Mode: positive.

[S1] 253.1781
top (over 50%)	235.1676 [C15H23O2+ (H2O lost)]
high (15 to 50%)	253.1797 [precursor]
mid (4 to 15%)	237.1819 236.1730 217.1549
Interpretation: Likely formula C15H24O3 ([M+H]+, ion C15H25O3+). Observed at 165 s.

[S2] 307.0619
top (over 50%)	307.0623 [precursor] 289.0506 [C15H13O4S+ (H2O lost)] 261.0556 [C14H13O3S+ (CH2O2 lost)] 189.0535 [C11H9O3+]
high (15 to 50%)	201.0521 [C12H9O3+] 173.0548 147.0453
mid (4 to 15%)	291.0475 243.0607 158.0349 [C10H6O2+•]
Interpretation: Ion formula probably C15H15O5S+. Observed at 159 s.

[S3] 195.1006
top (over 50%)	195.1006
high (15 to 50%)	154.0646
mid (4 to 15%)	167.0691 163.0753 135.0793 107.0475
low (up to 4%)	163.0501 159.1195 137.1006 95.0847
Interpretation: Ion formula C11H15O3+; adduct and structure open. Observed at 161 s.

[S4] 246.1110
top (over 50%)	246.1115 [precursor] 218.0802 [C12H12NO3+ (C2H4 lost)]
high (15 to 50%)	173.0831
mid (4 to 15%)	219.0834 200.0703 174.0884
low (up to 4%)	159.0652
Interpretation: Ion formula probably C14H16NO3+. This ion alone may not settle the call. Observed at 157 s.

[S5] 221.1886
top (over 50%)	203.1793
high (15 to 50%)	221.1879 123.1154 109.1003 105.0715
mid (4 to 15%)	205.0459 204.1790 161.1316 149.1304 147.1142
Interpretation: Ion formula C15H25O+; adduct and structure open. Observed at 145 s.

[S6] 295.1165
top (over 50%)	295.1164 [precursor]
high (15 to 50%)	293.1704 206.0554 [C11H10O4+•] 191.0328 [C10H7O4+]
mid (4 to 15%)	205.0475 [C11H9O4+ (C4H10O2 lost)]
low (up to 4%)	275.1648 207.0575 192.0388 175.0381 [C10H7O3+] 160.0510
Interpretation: Ion formula C15H19O6+; adduct and structure open. Likely class: Coumarins and derivatives. Observed at 144 s.

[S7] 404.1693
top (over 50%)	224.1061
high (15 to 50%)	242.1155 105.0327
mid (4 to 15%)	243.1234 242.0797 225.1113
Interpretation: Ion formula C21H26NO7+; adduct and structure open. Observed at 157 s.

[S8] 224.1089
top (over 50%)	134.0591 [C8H8NO+ (C4H10S lost)] 121.0629 [C8H9O+]
high (15 to 50%)	224.1104 [precursor] 152.1087 135.0605 121.0283 116.0493 [C8H6N+]
mid (4 to 15%)	212.0286 95.0464 91.0544 [C7H7+]
Interpretation: Ion formula probably C12H18NOS+. A better scan would help confirm this. Observed at 160 s.

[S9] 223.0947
top (over 50%)	223.0956 [precursor] 121.0270 [C7H5O2+]
mid (4 to 15%)	205.0862 204.1853 190.0240 188.0436 177.0567 143.0513 122.0314 85.0636 [C5H9O+]
Interpretation: Likely formula C12H14O4 ([M+H]+, ion C12H15O4+). Observed at 151 s.

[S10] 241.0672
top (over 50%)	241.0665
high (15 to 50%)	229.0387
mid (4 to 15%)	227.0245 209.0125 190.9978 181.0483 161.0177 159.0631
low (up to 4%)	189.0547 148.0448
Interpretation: Ion formula C9H14NaO6+; adduct and structure open. A better scan would help confirm this. Observed at 148 s.

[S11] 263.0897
top (over 50%)	263.0901 [precursor] 203.0691 [C12H11O3+ (C2H4O2 lost)]
high (15 to 50%)	191.0321 [C10H7O4+ (C4H8O lost)]
mid (4 to 15%)	245.0802 204.0715 187.0374 [C11H7O3+ (C3H8O2 lost)] 175.0374 [C10H7O3+ (C4H8O2 lost)]
low (up to 4%)	217.0889 176.0399
Interpretation: [M+H]+ of C14H14O5; a weak lead is Khellactone, CC1(C)Oc2ccc3ccc(=O)oc3c2C(O)C1O or something close to it. A better scan would help confirm this. Observed at 162 s.
Ranked candidates for C14H14O5 [M+H]+: Khellactone, CC1(C)Oc2ccc3ccc(=O)oc3c2C(O)C1O 0.31; CC1(C)Oc2cc3oc(=O)ccc3cc2C(O)C1O 0.07; something else 0.62

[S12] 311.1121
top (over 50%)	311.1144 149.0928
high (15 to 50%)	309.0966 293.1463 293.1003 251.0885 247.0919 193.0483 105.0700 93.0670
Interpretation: Losses from the precursor: H2O to 293.1003. Formula: undetermined. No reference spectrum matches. Observed at 165 s.

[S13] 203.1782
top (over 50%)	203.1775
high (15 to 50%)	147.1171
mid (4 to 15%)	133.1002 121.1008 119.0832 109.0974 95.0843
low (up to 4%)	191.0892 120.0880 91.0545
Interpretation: Ion formula C15H23+; adduct and structure open. Observed at 145 s.

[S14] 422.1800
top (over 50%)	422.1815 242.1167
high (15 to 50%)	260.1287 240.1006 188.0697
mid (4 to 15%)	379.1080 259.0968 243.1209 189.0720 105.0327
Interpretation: Losses from the precursor: C6H10O5 to 260.1287, C6H12O6 to 242.1167. Formula: undetermined. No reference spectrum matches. Observed at 149 s.

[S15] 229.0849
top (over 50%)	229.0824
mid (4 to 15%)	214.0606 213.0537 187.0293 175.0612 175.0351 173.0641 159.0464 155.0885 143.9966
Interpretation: Formula: undetermined. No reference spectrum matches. Observed at 149 s.

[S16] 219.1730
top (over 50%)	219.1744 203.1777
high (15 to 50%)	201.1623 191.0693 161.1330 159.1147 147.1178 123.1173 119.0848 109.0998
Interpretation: Losses from the precursor: H2O to 201.1623. Small ions: 119.0848 C9H11+, 109.0998 C8H13+. Formula: undetermined. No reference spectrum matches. Observed at 144 s.

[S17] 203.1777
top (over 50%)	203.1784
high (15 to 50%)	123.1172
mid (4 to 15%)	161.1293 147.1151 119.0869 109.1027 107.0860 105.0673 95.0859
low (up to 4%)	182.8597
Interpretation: Ion formula probably C15H23+. Observed at 146 s.

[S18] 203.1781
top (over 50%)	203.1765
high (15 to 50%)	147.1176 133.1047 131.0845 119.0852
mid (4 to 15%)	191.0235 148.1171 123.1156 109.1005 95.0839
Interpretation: Ion formula C15H23+; adduct and structure open. Observed at 157 s.

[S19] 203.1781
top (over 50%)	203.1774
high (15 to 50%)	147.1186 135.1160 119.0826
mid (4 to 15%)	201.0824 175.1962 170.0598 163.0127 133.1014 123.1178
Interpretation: Ion formula probably C15H23+. Observed at 158 s.

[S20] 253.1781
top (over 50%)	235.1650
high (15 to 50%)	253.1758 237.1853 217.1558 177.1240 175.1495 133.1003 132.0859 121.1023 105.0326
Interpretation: Ion formula C15H25O3+; adduct and structure open. Some main peaks are unassigned, so the spectrum may be mixed. Observed at 167 s.

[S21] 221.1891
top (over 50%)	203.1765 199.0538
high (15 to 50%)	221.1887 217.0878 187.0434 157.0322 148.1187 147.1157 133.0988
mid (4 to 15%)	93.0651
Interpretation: Ion formula probably C15H25O+. Some main peaks are unassigned, so the spectrum may be mixed. Observed at 154 s.

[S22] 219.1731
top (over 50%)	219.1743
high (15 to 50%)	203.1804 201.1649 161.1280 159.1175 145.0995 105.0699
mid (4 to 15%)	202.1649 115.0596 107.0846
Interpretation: Small ions: 145.0995 C11H13+, 107.0846 C8H11+. Formula: undetermined. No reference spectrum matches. Observed at 160 s.

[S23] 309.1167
top (over 50%)	147.0630 [C6H11O4+] 129.0533 [C6H9O3+] 85.0275 [C4H5O2+]
high (15 to 50%)	309.1168 [precursor]
mid (4 to 15%)	273.0934 [C12H17O7+ (2 H2O lost)] 225.0732 [C11H13O5+ (CH8O4 lost)] 163.0594 [C6H11O5+] 148.0686 103.0424 75.0428 [C3H7O2+]
Interpretation: Ion formula probably C12H21O9+. Observed at 167 s.
Ranked candidates for C12H22O10 [M+H-H2O]+: Neohesperidose, CC1OC(OC2C(O)OC(CO)C(O)C2O)C(O)C(O)C1O 0.37; Robinose, CC1OC(OCC2OC(O)C(O)C(O)C2O)C(O)C(O)C1O 0.13; beta-Fucp-(1->3)-Glcp, CC1OC(OC2C(O)C(O)OC(CO)C2O)C(O)C(O)C1O 0.07; something else 0.43

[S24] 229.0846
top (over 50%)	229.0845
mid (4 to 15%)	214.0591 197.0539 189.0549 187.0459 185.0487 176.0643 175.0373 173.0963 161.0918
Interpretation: Ion formula probably C14H13O3+. Observed at 144 s.

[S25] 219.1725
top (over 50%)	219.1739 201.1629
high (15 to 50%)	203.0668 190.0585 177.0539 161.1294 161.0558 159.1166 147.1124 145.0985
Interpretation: Formula: undetermined. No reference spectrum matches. Observed at 161 s.

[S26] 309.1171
top (over 50%)	147.0642 [C6H11O4+]
high (15 to 50%)	309.1157 [precursor] 129.0541 [C6H9O3+] 85.0276 [C4H5O2+]
mid (4 to 15%)	251.0906 225.0781 159.1150 148.0639 145.0479 [C6H9O4+] 75.0455
Interpretation: Likely formula C12H20O9 ([M+H]+, ion C12H21O9+). Observed at 168 s.
Ranked candidates: OCC1OC(OC2C3COC2C(O)CO3)C(O)C(O)C1O as [M+H]+ 0.11; Robinose, CC1OC(OCC2OC(O)C(O)C(O)C2O)C(O)C(O)C1O as [M+H-H2O]+ 0.08; OCC1CC(O)C(O)C(OC2C3COC2C(O)C(O)O3)O1 as [M+H]+ 0.06; something else 0.75

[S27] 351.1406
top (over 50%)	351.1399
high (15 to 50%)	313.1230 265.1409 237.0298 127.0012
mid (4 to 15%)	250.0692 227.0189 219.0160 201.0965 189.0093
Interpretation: Ion formula probably C16H24NaO7+. A better scan would help confirm this. Observed at 160 s.

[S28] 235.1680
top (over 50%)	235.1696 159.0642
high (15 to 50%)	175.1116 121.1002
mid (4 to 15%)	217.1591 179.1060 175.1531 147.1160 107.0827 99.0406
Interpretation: Losses from the precursor: C4H8 to 179.1060. Small ions: 147.1160 C11H15+, 121.1002 C9H13+. Formula: undetermined. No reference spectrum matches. Observed at 145 s.

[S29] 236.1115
top (over 50%)	159.0641 [C7H11O4+ (C2H7NO2 lost)]
high (15 to 50%)	236.1131 [precursor]
mid (4 to 15%)	217.1549 199.1474 175.1434 161.0940 160.0653 159.1219
Interpretation: [M+NH4]+ of C9H14O6; best candidate, uncertain: triacetin, CC(=O)OCC(COC(C)=O)OC(C)=O. Observed at 147 s.
Ranked candidates for C9H14O6 [M+NH4]+: triacetin, CC(=O)OCC(COC(C)=O)OC(C)=O 0.57; something else 0.43

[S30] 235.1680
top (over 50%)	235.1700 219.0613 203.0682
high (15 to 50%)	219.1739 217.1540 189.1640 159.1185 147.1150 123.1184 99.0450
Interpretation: Small ions: 147.1150 C11H15+. Formula: undetermined. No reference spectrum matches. Observed at 166 s.

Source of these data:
Organism: Citrus sinensis
MS platform: maXis 4G
Preparation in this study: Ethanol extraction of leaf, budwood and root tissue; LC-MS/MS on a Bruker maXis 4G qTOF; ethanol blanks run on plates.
Sample metadata: material: Budwood; extract: ethanol; strain: Parson Brown scion; disease rating: 3; genotype: rootstock Sour Orange; setting: orchard grove; health: Sick
Study: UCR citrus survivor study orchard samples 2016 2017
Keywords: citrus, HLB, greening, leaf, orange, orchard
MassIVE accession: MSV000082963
